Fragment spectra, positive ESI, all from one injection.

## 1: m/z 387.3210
70.0653 ... 26 = C4H8N+ | 115.0863 ... 100 = C5H11N2O+ |
116.0703 ... 9 = C5H10NO2+ | 133.0967 ... 3 |
141.0654 ... 3 | 157.0966 ... 2 |
333.2885 ... 3 | 351.3000 ... 8 = C21H39N2O2+ (2 H2O lost) |
369.3107 ... 26 = C21H41N2O3+ (H2O lost) | 387.3215 ... 39 = C21H43N2O4+ precursor
Result: [M+H]+ of C21H42N2O4; a weak lead is 3-hydroxyhexadecanoyl ornithine, CCCCCCCCCCCCCC(O)CC(=O)NC(CCCN)C(=O)O or something close to it. Class: Carboxylic acids and derivatives. (p = 0.56). It comes off at 487 s.
Candidates for C21H42N2O4 [M+H]+, with the chance of each: 3-hydroxyhexadecanoyl ornithine, CCCCCCCCCCCCCC(O)CC(=O)NC(CCCN)C(=O)O (0.56); something else (0.44)

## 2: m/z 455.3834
60.0811 ... 6 = C3H10N+ | 70.0653 ... 15 = C4H8N+ |
71.0493 ... 7 = C4H7O+ | 74.0237 ... 3 = C2H4NO2+ |
112.0755 ... 3 = C6H10NO+ | 116.0703 ... 27 = C5H10NO2+ |
158.0809 ... 8 = C7H12NO3+ | 378.3001 ... 4 = C23H40NO3+ (C3H11NO lost) |
396.3099 ... 10 = C23H42NO4+ (C3H9N lost) | 455.3836 ... 100 = C26H51N2O4+ precursor
Result: Ion formula probably C26H51N2O4+. Class: Carboxylic acids and derivatives. (p = 0.74). It comes off at 521 s.

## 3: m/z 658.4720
57.0702 ... 1 | 87.0437 ... 1 |
89.0595 ... 15 = C4H9O2+ | 133.0855 ... 9 = C6H13O3+ |
227.2001 ... 100 = C14H27O2+ | 641.4413 ... 1 |
658.4716 ... 13 = C32H68NO12+ precursor
Result: Likely CCCCCCCCCCCC(=O)OCCOCCOCCOCCOCCOCCOCCOCCOCCOCCO or a close isomer (C32H64O12, [M+NH4]+). Class: Fatty Acyls. (p = 0.75). It comes off at 569 s.
Candidates for C32H64O12 [M+NH4]+, with the chance of each: CCCCCCCCCCCC(=O)OCCOCCOCCOCCOCCOCCOCCOCCOCCOCCO (0.75); something else (0.25)

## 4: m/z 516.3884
60.0811 ... 4 = C3H10N+ | 73.0285 ... 4 = C3H5O2+ |
86.0963 ... 4 = C5H12N+ | 104.1067 ... 85 = C5H14NO+ |
132.1015 ... 18 = C6H14NO2+ | 178.1069 ... 6 = C7H16NO4+ |
516.3879 ... 100 = C28H54NO7+ precursor
Result: Ion formula probably C28H54NO7+. (p = 0.85). It comes off at 570 s.

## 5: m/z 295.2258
69.0700 ... 8 = C5H9+ | 81.0699 ... 9 = C6H9+ |
85.0647 ... 5 = C5H9O+ | 93.0696 ... 8 = C7H9+ |
95.0853 ... 14 = C7H11+ | 109.1015 ... 7 = C8H13+ (C10H18O3 lost) |
113.0959 ... 5 = C7H13O+ (C11H18O2 lost) | 137.0959 ... 9 = C9H13O+ (C9H18O2 lost) |
277.2156 ... 60 = C18H29O2+ (H2O lost) | 295.2256 ... 100 = C18H31O3+ precursor
Result: The ion is C18H31O3+. This scan alone may not settle the call. (p = 0.97). It comes off at 567 s.

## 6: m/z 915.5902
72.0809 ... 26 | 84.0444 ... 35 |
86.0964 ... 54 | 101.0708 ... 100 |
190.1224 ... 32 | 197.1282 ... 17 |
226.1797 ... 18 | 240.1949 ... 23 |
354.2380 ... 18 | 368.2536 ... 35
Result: By mass alone: 101.0708 C4H9N2O+, 86.0964 C5H12N+, 84.0444 C4H6NO+, 72.0809 C4H10N+. Often a marker: 86.0964 (leucine or isoleucine immonium), 84.0444 (glutamate or glutamine fragment); isomers are possible. It comes off at 482 s.

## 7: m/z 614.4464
57.0702 ... 1 | 59.0495 ... 2 |
87.0195 ... 1 | 89.0595 ... 10 = C4H9O2+ |
133.0857 ... 7 = C6H13O3+ | 227.2001 ... 100 = C14H27O2+ |
494.7455 ... 1 | 597.4199 ... 4 = C30H61O11+ (NH3 lost) |
614.4492 ... 16 = C30H64NO11+ precursor
Result: Likely CCCCCCCCCCCC(=O)OCCOCCOCCOCCOCCOCCOCCOCCOCCO or a close isomer (C30H60O11, [M+NH4]+). Class: Fatty Acyls. (p = 0.73). It comes off at 571 s.
Candidates for C30H60O11 [M+NH4]+, with the chance of each: CCCCCCCCCCCC(=O)OCCOCCOCCOCCOCCOCCOCCOCCOCCO (0.73); something else (0.27)

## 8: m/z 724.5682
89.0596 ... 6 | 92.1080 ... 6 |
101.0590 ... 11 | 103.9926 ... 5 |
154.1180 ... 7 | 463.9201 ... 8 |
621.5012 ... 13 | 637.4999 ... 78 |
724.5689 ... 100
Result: By mass alone: 101.0590 C5H9O2+, 89.0596 C4H9O2+. It comes off at 567 s.

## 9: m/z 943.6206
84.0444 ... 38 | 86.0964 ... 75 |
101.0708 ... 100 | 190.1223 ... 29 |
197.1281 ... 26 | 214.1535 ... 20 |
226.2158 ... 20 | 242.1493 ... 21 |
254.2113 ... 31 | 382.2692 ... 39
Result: By mass alone: 101.0708 C4H9N2O+, 86.0964 C5H12N+, 84.0444 C4H6NO+. Often a marker: 86.0964 (leucine or isoleucine immonium), 84.0444 (glutamate or glutamine fragment); isomers are possible. It comes off at 527 s.

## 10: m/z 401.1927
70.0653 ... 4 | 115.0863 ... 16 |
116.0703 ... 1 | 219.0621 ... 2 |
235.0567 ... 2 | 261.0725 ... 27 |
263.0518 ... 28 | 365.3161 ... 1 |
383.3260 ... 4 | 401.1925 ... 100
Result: Tentative formulas, best first: C19H25N6O4+, score 0.10. By mass alone: 116.0703 C5H10NO2+, 115.0863 C5H11N2O+, 70.0653 C4H8N+. It comes off at 514 s.

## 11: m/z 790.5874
57.0338 ... 9 = C3H5O+ | 59.0495 ... 100 = C3H7O+ |
89.0594 ... 2 | 99.0802 ... 1 |
115.0752 ... 2 | 117.0907 ... 33 = C6H13O2+ |
175.1332 ... 10 = C9H19O3+ | 233.1750 ... 1 |
335.6973 ... 1 | 790.5881 ... 2 = C39H84NO14+ precursor
Result: [M+NH4]+ of C39H80O14, probably CC(O)COC(C)COC(C)COC(C)COC(C)COC(C)COC(C)COC(C)COC(C)COC(C)COC(C)COC(C)COC(C)CO. Class: Organooxygen compounds. (p = 0.77). It comes off at 525 s.
Candidates for C39H80O14 [M+NH4]+, with the chance of each: CC(O)COC(C)COC(C)COC(C)COC(C)COC(C)COC(C)COC(C)COC(C)COC(C)COC(C)COC(C)COC(C)CO (0.77); something else (0.23)

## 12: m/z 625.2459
73.0286 ... 3 = C3H5O2+ | 89.0596 ... 9 = C4H9O2+ |
102.0673 ... 2 | 133.0854 ... 2 |
195.0621 ... 53 = C8H12NaO4+ | 281.0987 ... 63 = C12H18NaO6+ |
367.1358 ... 40 = C16H24NaO8+ | 453.1725 ... 12 = C20H30NaO10+ (C8H12O4 lost) |
539.2069 ... 4 | 625.2450 ... 100 = C28H42NaO14+ precursor
Result: [M+Na]+ of C28H42O14; best candidate, uncertain: CC1CC(=O)OC(C)CC(=O)OC(C)CC(=O)OC(C)CC(=O)OC(C)CC(=O)OC(C)CC(=O)OC(C)CC(=O)O1. Class: Carboxylic acids and derivatives. (p = 0.57). It comes off at 516 s.
Candidates for C28H42O14 [M+Na]+, with the chance of each: CC1CC(=O)OC(C)CC(=O)OC(C)CC(=O)OC(C)CC(=O)OC(C)CC(=O)OC(C)CC(=O)OC(C)CC(=O)O1 (0.57); CCC1OC(=O)C(CC)OC(=O)C(CC)OC(=O)C(CC)OC(=O)C(CC)OC(=O)C(CC)OC(=O)C(CC)OC1=O (0.06); something else (0.37)

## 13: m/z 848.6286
57.0339 ... 11 = C3H5O+ | 59.0495 ... 100 = C3H7O+ |
99.0804 ... 1 | 101.0960 ... 1 |
115.0755 ... 5 = C6H11O2+ | 117.0907 ... 35 = C6H13O2+ |
175.1321 ... 13 = C9H19O3+ | 233.1750 ... 2 |
567.8979 ... 1 | 848.6357 ... 1 = C42H90NO15+ precursor
Result: [M+NH4]+ of C42H86O15, probably CC(O)COC(C)COC(C)COC(C)COC(C)COC(C)COC(C)COC(C)COC(C)COC(C)COC(C)COC(C)COC(C)COC(C)CO. Class: Organooxygen compounds. (p = 0.80). It comes off at 546 s.
Candidates for C42H86O15 [M+NH4]+, with the chance of each: CC(O)COC(C)COC(C)COC(C)COC(C)COC(C)COC(C)COC(C)COC(C)COC(C)COC(C)COC(C)COC(C)COC(C)CO (0.80); something else (0.20)

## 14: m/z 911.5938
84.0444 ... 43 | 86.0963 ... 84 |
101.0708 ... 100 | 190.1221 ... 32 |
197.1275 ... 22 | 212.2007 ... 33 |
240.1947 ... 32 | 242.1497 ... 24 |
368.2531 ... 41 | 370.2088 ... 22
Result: By mass alone: 101.0708 C4H9N2O+, 86.0963 C5H12N+, 84.0444 C4H6NO+. Often a marker: 86.0963 (leucine or isoleucine immonium), 84.0444 (glutamate or glutamine fragment); isomers are possible. It comes off at 526 s.

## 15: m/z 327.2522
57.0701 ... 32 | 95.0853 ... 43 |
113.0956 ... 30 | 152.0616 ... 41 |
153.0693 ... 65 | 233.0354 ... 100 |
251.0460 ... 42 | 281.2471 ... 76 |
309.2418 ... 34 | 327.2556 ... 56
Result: Ion formula probably C19H35O4+. The call may need more than this one scan. It comes off at 550 s.

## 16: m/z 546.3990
71.0856 ... 44 = C5H11+ | 85.1012 ... 25 = C6H13+ |
89.0596 ... 100 | 121.0646 ... 33 = C8H9O+ |
133.0853 ... 62 | 165.0904 ... 26 = C10H13O2+ |
177.1116 ... 12 | 291.2323 ... 27 |
488.3330 ... 35 | 529.3745 ... 49
Result: [M+NH4]+ of C29H52O8; best candidate, uncertain: CCCCCCCCCc1ccc(OCCOCCOCCOCCOCCOCCOCCO)cc1. Class: Phenol ethers. (p = 0.54). It comes off at 579 s.
Candidates for C29H52O8 [M+NH4]+, with the chance of each: CCCCCCCCCc1ccc(OCCOCCOCCOCCOCCOCCOCCO)cc1 (0.54); CCCCCCC(C)(C)c1ccc(OCCOCCOCCOCCOCCOCCOCCO)cc1 (0.09); CCC(C)CCC(CC)c1ccc(OCCOCCOCCOCCOCCOCCOCCO)cc1 (0.04); something else (0.33)

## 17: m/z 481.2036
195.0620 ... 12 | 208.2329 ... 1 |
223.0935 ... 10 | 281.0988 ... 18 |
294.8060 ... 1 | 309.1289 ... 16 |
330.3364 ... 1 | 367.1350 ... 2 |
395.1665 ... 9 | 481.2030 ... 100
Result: Not annotated. It comes off at 541 s.

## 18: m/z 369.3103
70.0652 ... 19 = C4H8N+ | 97.0757 ... 2 |
113.0706 ... 1 | 115.0862 ... 100 = C5H11N2O+ |
141.0653 ... 2 | 157.0967 ... 3 |
333.2887 ... 2 | 351.2997 ... 10 = C21H39N2O2+ (H2O lost) |
369.3103 ... 36 = C21H41N2O3+ precursor
Result: [M+H-H2O]+ of C21H42N2O4; a weak lead is 3-hydroxyhexadecanoyl ornithine, CCCCCCCCCCCCCC(O)CC(=O)NC(CCCN)C(=O)O or something close to it. Class: Carboxylic acids and derivatives. (p = 0.66). It comes off at 561 s.
Candidates, with the chance of each: 3-hydroxyhexadecanoyl ornithine, CCCCCCCCCCCCCC(O)CC(=O)NC(CCCN)C(=O)O as [M+H-H2O]+ (0.06); 3-hydroxy-N-[(3R)-2-oxopiperidin-3-yl]hexadecanamide, CCCCCCCCCCCCCC(O)CC(=O)NC1CCCNC1=O as [M+H]+ (0.05); something else (0.89)

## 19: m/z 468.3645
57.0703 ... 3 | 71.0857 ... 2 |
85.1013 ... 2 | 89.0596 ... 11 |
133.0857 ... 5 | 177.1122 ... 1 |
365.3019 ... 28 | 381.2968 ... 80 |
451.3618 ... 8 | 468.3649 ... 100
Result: Tentative formulas, best first: C25H51NNaO5+, score 0.11. By mass alone: 133.0857 C6H13O3+, 89.0596 C4H9O2+. It comes off at 555 s.

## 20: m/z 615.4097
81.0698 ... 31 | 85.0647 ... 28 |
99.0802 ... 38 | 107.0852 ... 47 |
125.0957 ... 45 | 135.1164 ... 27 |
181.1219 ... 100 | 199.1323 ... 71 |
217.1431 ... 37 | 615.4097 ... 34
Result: Tentative formulas, best first: C33H59O10+, score 0.47. By mass alone: 135.1164 C10H15+, 125.0957 C8H13O+, 107.0852 C8H11+, 99.0802 C6H11O+, 85.0647 C5H9O+, 81.0698 C6H9+. It comes off at 531 s.

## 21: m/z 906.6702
57.0339 ... 9 = C3H5O+ | 59.0495 ... 100 = C3H7O+ |
99.0802 ... 1 | 115.0753 ... 6 = C6H11O2+ |
117.0907 ... 32 = C6H13O2+ | 126.0391 ... 1 |
175.1326 ... 10 = C9H19O3+ | 367.0055 ... 1 |
643.3296 ... 2 | 647.0974 ... 1
Result: [M+NH4]+ of C45H92O16, probably CC(O)COC(C)COC(C)COC(C)COC(C)COC(C)COC(C)COC(C)COC(C)COC(C)COC(C)COC(C)COC(C)COC(C)COC(C)CO. Class: Organooxygen compounds. (p = 0.78). It comes off at 562 s.
Candidates for C45H92O16 [M+NH4]+, with the chance of each: CC(O)COC(C)COC(C)COC(C)COC(C)COC(C)COC(C)COC(C)COC(C)COC(C)COC(C)COC(C)COC(C)COC(C)COC(C)CO (0.78); something else (0.22)

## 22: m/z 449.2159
81.0699 ... 16 = C6H9+ | 83.0491 ... 9 = C5H7O+ |
95.0853 ... 14 = C7H11+ | 139.0385 ... 28 = C7H7O3+ |
167.0699 ... 26 = C9H11O3+ | 173.1320 ... 8 = C13H17+ |
179.0699 ... 9 = C10H11O3+ | 209.0804 ... 14 = C11H13O4+ |
345.2052 ... 18 = C21H29O4+ (C3H4O4 lost) | 449.2158 ... 100 = C24H33O8+ precursor
Result: C24H33O8+; most likely C24H32O8 as [M+H]+. No structure assigned. (p = 0.73). It comes off at 545 s.

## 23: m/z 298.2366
69.0702 ... 8 = C5H9+ | 83.0856 ... 5 = C6H11+ |
90.0548 ... 100 = C3H8NO2+ | 95.0853 ... 6 = C7H11+ |
109.1008 ... 5 = C8H13+ (C9H19NO3 lost) | 121.1010 ... 9 = C9H13+ (C8H19NO3 lost) |
135.1165 ... 7 = C10H15+ (C7H17NO3 lost) | 191.1791 ... 9 = C14H23+ (C3H9NO3 lost) |
209.1898 ... 5 = C14H25O+ (C3H7NO2 lost) | 298.2365 ... 42 = C17H32NO3+ precursor
Result: Tentatively the lipid FA 14:1 amide of alanine (C17H31NO3, [M+H]+). (p = 0.76). It comes off at 554 s.

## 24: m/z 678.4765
57.0702 ... 16 = C4H9+ | 71.0857 ... 46 = C5H11+ |
85.1012 ... 19 = C6H13+ | 87.0439 ... 20 = C4H7O2+ |
89.0596 ... 100 = C4H9O2+ | 121.0645 ... 20 = C8H9O+ |
133.0857 ... 49 = C6H13O3+ | 247.2048 ... 28 = C17H27O+ |
291.2312 ... 27 = C19H31O2+ | 678.4764 ... 50 = C35H68NO11+ precursor
Result: [M+NH4]+ of C35H64O11; a weak lead is CC(C)CCCCCCc1ccc(OCCOCCOCCOCCOCCOCCOCCOCCOCCOCCO)cc1 or something close to it. Class: Phenol ethers. (p = 0.52). It comes off at 575 s.
Candidates for C35H64O11 [M+NH4]+, with the chance of each: CCCCCCCCCc1ccc(OCCOCCOCCOCCOCCOCCOCCOCCOCCOCCO)cc1 (0.29); CCCCCCC(C)(C)c1ccc(OCCOCCOCCOCCOCCOCCOCCOCCOCCOCCO)cc1 (0.14); CC(C)C(C)CC(C)(C)c1ccc(OCCOCCOCCOCCOCCOCCOCCOCCOCCOCCO)cc1 (0.06); CC(C)CCCCCCc1ccc(OCCOCCOCCOCCOCCOCCOCCOCCOCCOCCO)cc1 (0.03); something else (0.48)

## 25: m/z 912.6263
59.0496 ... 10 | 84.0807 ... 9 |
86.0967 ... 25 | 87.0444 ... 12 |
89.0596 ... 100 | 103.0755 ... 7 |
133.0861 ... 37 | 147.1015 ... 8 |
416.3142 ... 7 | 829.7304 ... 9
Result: By mass alone: 147.1015 C7H15O3+, 133.0861 C6H13O3+, 103.0755 C5H11O2+, 89.0596 C4H9O2+, 86.0967 C5H12N+, 84.0807 C5H10N+. Often a marker: 133.0861 (polyethylene glycol unit), 89.0596 (polyethylene glycol unit), 86.0967 (leucine or isoleucine immonium); isomers are possible. It comes off at 467 s.

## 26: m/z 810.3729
59.0496 ... 2 | 69.0337 ... 100 = C4H5O+ |
87.0441 ... 10 = C4H7O2+ | 89.0595 ... 17 = C4H9O2+ |
133.0856 ... 8 = C6H13O3+ | 155.0698 ... 41 = C8H11O3+ |
173.0807 ... 3 | 241.1060 ... 3 |
259.1161 ... 2 | 431.1916 ... 3
Result: [M+NH4]+ of C36H56O19, probably CC(O)CC(=O)OC(C)CC(=O)OC(C)CC(=O)OC(C)CC(=O)OC(C)CC(=O)OC(C)CC(=O)OC(C)CC(=O)OC(C)CC(=O)OC(C)CC(=O)O. Class: Carboxylic acids and derivatives. (p = 0.71). It comes off at 500 s.
Candidates for C36H56O19 [M+NH4]+, with the chance of each: CC(O)CC(=O)OC(C)CC(=O)OC(C)CC(=O)OC(C)CC(=O)OC(C)CC(=O)OC(C)CC(=O)OC(C)CC(=O)OC(C)CC(=O)OC(C)CC(=O)O (0.71); something else (0.29)

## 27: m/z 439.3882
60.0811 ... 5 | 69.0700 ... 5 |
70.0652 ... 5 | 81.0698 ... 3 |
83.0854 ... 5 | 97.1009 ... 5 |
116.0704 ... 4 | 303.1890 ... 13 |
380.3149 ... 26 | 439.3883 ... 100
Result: Neutral losses: C3H9N to 380.3149. By mass alone: 116.0704 C5H10NO2+, 97.1009 C7H13+, 83.0854 C6H11+, 81.0698 C6H9+, 70.0652 C4H8N+, 69.0700 C5H9+, 60.0811 C3H10N+. Often a marker: 70.0652 (proline immonium); isomers are possible. It comes off at 581 s.

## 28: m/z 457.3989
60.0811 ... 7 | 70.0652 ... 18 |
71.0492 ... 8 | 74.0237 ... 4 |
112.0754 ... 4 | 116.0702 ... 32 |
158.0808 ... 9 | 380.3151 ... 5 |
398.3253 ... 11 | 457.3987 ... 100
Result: Tentative formulas, best first: C26H53N2O4+, score 0.70. Top candidate: [M+H]+ of C26H52N2O4. If C26H53N2O4+: peaks explained: 398.3253 C23H44NO4+, 380.3151 C23H42NO3+, 158.0808 C7H12NO3+, 116.0702 C5H10NO2+, 112.0754 C6H10NO+, 74.0237 C2H4NO2+, 71.0492 C4H7O+, 70.0652 C4H8N+, 60.0811 C3H10N+. Neutral losses: C3H9N to 398.3253. It comes off at 552 s.

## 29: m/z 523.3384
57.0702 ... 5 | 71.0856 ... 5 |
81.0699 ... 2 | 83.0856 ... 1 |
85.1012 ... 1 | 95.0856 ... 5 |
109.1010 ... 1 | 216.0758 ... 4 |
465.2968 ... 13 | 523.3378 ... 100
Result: Tentative formulas, best first: C26H52O8P+, score 0.82; C31H48NaO5+, score 0.13. Top candidate: [M+H]+ of C26H51O8P. If C26H52O8P+: fragment formulas: 465.2968 C23H46O7P+, 109.1010 C8H13+, 95.0856 C7H11+, 85.1012 C6H13+, 83.0856 C6H11+, 81.0699 C6H9+, 71.0856 C5H11+, 57.0702 C4H9+. It comes off at 582 s.

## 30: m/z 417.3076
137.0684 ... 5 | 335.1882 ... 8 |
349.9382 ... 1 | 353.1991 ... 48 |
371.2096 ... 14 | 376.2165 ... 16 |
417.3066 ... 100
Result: The ion is C23H42N2NaO3+. This ion alone may not settle the call. It comes off at 576 s.

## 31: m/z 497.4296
60.0811 ... 6 = C3H10N+ | 70.0653 ... 17 = C4H8N+ |
71.0492 ... 6 = C4H7O+ | 74.0238 ... 4 = C2H4NO2+ |
112.0755 ... 3 = C6H10NO+ | 116.0703 ... 28 = C5H10NO2+ |
158.0809 ... 9 = C7H12NO3+ | 438.3558 ... 7 = C26H48NO4+ (C3H9N lost) |
456.3147 ... 6 | 497.4292 ... 100 = C29H57N2O4+ precursor
Result: Ion formula probably C29H57N2O4+. Class: Carboxylic acids and derivatives. (p = 0.76). It comes off at 580 s.

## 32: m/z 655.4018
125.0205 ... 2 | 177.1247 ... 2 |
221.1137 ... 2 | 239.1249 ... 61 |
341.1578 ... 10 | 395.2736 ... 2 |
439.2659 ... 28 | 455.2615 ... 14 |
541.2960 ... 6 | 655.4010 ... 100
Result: Tentative formulas, best first: C33H60NaO11+, score 0.40. It comes off at 532 s.

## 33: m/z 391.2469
81.0698 ... 64 = C6H9+ | 95.0853 ... 74 = C7H11+ |
107.0853 ... 43 = C8H11+ | 109.1009 ... 75 = C8H13+ |
121.1008 ... 47 = C9H13+ | 123.1164 ... 86 = C9H15+ |
137.1321 ... 70 = C10H17+ | 287.2358 ... 40 = C20H31O+ (C3H4O4 lost) |
305.2463 ... 71 = C20H33O2+ (C3H2O3 lost) | 391.2478 ... 100 = C23H35O5+ precursor
Result: Ion formula probably C23H35O5+. This scan alone may not settle the call. (p = 0.81). It comes off at 470 s.

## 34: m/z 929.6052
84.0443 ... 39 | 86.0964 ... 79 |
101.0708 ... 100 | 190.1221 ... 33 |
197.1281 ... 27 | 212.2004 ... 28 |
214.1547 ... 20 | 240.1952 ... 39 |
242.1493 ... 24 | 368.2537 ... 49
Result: By mass alone: 101.0708 C4H9N2O+, 86.0964 C5H12N+, 84.0443 C4H6NO+. Often a marker: 86.0964 (leucine or isoleucine immonium), 84.0443 (glutamate or glutamine fragment); isomers are possible. It comes off at 502 s.

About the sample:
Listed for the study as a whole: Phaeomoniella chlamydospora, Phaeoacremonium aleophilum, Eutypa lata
Mass spectrometer: Q Exactive
This injection: material: fungal culture extract
Study: Fungal Siderophores
Keywords: Wine, Fungus, Siderophore
Repository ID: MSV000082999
